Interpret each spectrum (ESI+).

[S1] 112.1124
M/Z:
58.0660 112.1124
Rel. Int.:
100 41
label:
[C3H8N+ loss of C4H6] [C7H14N+ precursor]
-> Best ion formula, uncertain: C7H14N+. The call may need more than this one scan. (p = 0.68). Observed at 1314 s.
Possible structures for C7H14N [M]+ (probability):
  1,1-dimethyl-3,6-dihydro-2H-pyridin-1-ium, C[N+]1(C)CC=CCC1, p=0.26
  something else, p=0.74

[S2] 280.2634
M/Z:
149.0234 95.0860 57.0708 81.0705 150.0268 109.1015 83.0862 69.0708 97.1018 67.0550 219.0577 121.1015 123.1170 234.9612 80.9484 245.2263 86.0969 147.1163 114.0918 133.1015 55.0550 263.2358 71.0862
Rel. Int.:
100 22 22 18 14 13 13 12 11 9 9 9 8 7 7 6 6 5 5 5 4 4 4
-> The ion is C18H34NO+. Observed at 1324 s.

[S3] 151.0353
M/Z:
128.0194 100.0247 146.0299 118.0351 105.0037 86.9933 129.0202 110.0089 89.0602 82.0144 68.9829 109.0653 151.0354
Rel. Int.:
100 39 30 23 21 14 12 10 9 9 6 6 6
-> Probably not a sample metabolite as such: magnesium adduct ion, MgC5H7N2O2+. (p = 0.79). Observed at 1330 s.

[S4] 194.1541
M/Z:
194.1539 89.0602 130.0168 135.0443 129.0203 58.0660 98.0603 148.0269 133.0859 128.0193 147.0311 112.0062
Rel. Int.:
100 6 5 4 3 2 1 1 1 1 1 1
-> Best ion formula, uncertain: C12H20NO+. The call may need more than this one scan. Observed at 1354 s.

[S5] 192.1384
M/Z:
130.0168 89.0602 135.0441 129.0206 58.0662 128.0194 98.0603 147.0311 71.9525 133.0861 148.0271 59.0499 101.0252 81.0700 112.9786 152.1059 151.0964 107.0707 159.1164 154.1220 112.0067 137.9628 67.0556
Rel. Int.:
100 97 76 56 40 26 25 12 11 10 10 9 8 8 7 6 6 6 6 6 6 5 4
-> Small ions: 159.1164 C12H15+, 98.0603 C5H8NO+, 81.0700 C6H9+. No confident formula. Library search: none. Observed at 1392 s.

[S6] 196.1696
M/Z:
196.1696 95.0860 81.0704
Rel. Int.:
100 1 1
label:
[C12H22NO+ precursor] [C7H11+ loss of C5H11NO] [C6H9+ loss of C6H13NO]
-> The ion is C12H22NO+. (p = 1.00). Observed at 1398 s.

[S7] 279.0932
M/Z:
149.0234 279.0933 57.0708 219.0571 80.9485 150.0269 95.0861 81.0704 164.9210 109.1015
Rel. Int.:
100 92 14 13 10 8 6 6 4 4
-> Best ion formula, uncertain: C18H16OP+. Some main peaks are unassigned, so the spectrum may be mixed. Observed at 1401 s.

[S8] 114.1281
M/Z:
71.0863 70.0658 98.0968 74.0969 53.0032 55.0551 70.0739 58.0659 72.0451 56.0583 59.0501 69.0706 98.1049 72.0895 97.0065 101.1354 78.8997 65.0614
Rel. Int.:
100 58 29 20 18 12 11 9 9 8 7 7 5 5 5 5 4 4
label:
[C5H11+ loss of C2H5N] [C4H8N+ loss of C3H8] [C6H12N+ loss of CH4] [C4H12N+ loss of C3H4] - [C4H7+ loss of C3H9N] - [C3H8N+ loss of C4H8] - - - [C5H9+ loss of C2H7N] - - - - - -
-> Best ion formula, uncertain: C7H16N+. (p = 0.67). Observed at 1411 s.

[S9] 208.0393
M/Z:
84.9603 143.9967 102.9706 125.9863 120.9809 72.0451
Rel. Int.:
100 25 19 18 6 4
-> Probably not a sample metabolite as such: calcium adduct ion, CaC7H10N3O2+. (p = 0.80). Observed at 1420 s.

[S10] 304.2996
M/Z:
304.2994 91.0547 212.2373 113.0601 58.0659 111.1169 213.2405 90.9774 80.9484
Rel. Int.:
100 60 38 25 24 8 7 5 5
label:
[C21H38N+ precursor] [C7H7+] [C14H30N+ loss of C7H8] - [C3H8N+] [C8H15+ loss of C13H23N] - - -
-> Tentatively Benzododecinium, CCCCCCCCCCCC[N+](C)(C)Cc1ccccc1 or a related isomer (C21H38N, [M]+). Class: Benzene and substituted derivatives. (p = 0.63). Observed at 1424 s.
Possible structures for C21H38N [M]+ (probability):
  Benzododecinium, CCCCCCCCCCCC[N+](C)(C)Cc1ccccc1, p=0.63
  something else, p=0.37

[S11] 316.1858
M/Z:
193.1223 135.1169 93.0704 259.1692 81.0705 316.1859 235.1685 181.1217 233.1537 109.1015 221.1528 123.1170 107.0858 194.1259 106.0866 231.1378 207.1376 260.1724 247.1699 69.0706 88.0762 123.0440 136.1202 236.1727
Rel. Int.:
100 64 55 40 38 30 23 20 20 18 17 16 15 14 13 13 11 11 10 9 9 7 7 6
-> Small ions: 135.1169 C10H15+, 123.1170 C9H15+, 123.0440 C7H7O2+, 109.1015 C8H13+, 107.0858 C8H11+, 106.0866 C4H12NO2+, 93.0704 C7H9+, 88.0762 C4H10NO+. No confident formula. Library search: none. Observed at 1431 s.

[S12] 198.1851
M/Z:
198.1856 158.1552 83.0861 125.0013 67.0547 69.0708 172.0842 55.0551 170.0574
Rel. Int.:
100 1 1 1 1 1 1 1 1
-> The ion is C12H24NO+. This scan alone may not settle the call. Observed at 1435 s.

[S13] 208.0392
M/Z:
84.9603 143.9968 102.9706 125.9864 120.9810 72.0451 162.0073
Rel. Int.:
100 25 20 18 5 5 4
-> Probably not a sample metabolite as such: calcium adduct ion, CaC7H10N3O2+. (p = 0.80). Observed at 1443 s.

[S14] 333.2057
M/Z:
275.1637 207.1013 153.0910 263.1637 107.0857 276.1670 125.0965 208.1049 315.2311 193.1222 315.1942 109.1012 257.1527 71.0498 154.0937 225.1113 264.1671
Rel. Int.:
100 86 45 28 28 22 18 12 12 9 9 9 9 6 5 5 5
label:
[C17H23O3+ loss of C3H6O] [C12H15O3+ loss of C8H14O] [C9H13O2+ loss of C11H16O2] [C16H23O3+ loss of C4H6O] [C8H11+] - [C8H13O+] - - [C12H17O2+ loss of C8H12O2] - [C8H13+] [C17H21O2+ loss of C3H8O2] [C4H7O+] - [C12H17O4+ loss of C8H12] -
-> Tentatively Cannabichromanon, CCCCCc1cc(O)c2c(c1)OC(C)(C)C(CCC(C)=O)C2=O or a related isomer (C20H28O4, [M+H]+). Class: Benzopyrans. (p = 0.52). Observed at 1446 s.
Possible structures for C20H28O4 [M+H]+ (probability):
  Cannabichromanon, CCCCCc1cc(O)c2c(c1)OC(C)(C)C(CCC(C)=O)C2=O, p=0.47
  something else, p=0.53

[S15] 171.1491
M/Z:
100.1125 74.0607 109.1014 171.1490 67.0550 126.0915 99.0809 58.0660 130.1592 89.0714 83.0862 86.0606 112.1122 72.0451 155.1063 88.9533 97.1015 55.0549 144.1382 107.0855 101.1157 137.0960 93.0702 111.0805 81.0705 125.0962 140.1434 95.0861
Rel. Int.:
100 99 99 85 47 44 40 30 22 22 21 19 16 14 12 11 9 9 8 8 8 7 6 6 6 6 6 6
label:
[C6H14N+ loss of C3H5NO] [C3H8NO+ loss of C6H11N] [C8H13+ loss of CH6N2O] [C9H19N2O+ precursor] [C5H7+ loss of C4H12N2O] [C7H12NO+ loss of C2H7N] [C6H11O+ loss of C3H8N2] [C3H8N+ loss of C6H11NO] - [C3H9N2O+ loss of C6H10] [C6H11+ loss of C3H8N2O] [C4H8NO+ loss of C5H11N] [C7H14N+ loss of C2H5NO] [C3H6NO+ loss of C6H13N] - - [C7H13+ loss of C2H6N2O] [C4H7+ loss of C5H12N2O] [C8H18NO+ loss of HCN] [C8H11+ loss of CH8N2O] - - [C7H9+ loss of C2H10N2O] [C7H11O+ loss of C2H8N2] [C6H9+ loss of C3H10N2O] [C8H13O+ loss of CH6N2] - [C7H11+ loss of C2H8N2O]
-> Likely formula C9H18N2O ([M+H]+, ion C9H19N2O+). (p = 0.86). Observed at 1448 s.

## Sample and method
Species named by the depositors: Water
Preparation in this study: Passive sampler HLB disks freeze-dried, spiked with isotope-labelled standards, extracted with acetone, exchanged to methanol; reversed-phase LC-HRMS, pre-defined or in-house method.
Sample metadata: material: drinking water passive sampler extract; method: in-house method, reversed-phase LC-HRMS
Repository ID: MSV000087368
